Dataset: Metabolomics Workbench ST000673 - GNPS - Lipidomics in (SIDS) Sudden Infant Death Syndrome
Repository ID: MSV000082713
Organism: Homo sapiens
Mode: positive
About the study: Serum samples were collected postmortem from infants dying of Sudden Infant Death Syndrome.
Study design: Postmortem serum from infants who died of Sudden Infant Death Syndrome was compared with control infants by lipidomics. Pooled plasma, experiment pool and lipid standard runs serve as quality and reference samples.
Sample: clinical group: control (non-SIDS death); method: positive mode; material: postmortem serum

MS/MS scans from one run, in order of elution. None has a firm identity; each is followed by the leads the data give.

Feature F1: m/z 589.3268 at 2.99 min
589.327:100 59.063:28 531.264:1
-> Best ion formula, uncertain: C35H45N2O6+. This ion alone may not settle the call.

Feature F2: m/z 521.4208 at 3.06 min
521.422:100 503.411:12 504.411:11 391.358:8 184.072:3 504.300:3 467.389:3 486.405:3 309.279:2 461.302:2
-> Best ion formula, uncertain: C32H57O5+. Confidence 0.80.
Peak formulas, by exact mass: 184.072 C9H12O4+•; 309.279 C20H37O2+; 391.358 C26H47O2+; 467.389 C32H51O2+ (3 H2O lost); 486.405 C32H54O3+•; 503.411 C32H55O4+ (H2O lost); 521.422 precursor

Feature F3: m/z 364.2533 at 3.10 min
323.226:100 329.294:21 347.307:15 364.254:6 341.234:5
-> Candidate ion formulas, none certain: C18H38NO4S+ (score 0.10, explains 42%).

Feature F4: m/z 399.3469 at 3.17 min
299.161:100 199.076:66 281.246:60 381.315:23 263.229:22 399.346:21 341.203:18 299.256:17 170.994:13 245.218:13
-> Best ion formula, uncertain: C24H47O4+.

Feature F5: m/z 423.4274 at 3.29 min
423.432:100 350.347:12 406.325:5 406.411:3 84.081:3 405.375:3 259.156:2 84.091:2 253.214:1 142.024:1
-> Small ions: 84.081 C5H10N+. Commonly read as 84.081 (lysine or pipecolate immonium), though other structures fit.

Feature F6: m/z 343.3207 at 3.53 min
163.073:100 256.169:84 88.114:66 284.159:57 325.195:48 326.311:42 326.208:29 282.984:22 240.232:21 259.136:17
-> Best ion formula, uncertain: C21H43O3+.

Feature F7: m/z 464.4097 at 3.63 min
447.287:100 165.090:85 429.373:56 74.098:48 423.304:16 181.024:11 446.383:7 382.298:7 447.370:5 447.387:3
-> Best ion formula, uncertain: C29H54NO3+. A better scan would help confirm this.

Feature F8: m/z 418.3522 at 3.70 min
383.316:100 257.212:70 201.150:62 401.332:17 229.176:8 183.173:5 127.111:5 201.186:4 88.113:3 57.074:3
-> Ion C23H48NO5+, likely [M+NH4]+ of C23H44O5; structure open. Confidence 0.98.
Peak formulas, by exact mass: 127.111 C8H15O+; 201.150 C11H21O3+; 257.212 C15H29O3+; 383.316 C23H43O4+ (H2O + NH3 lost)
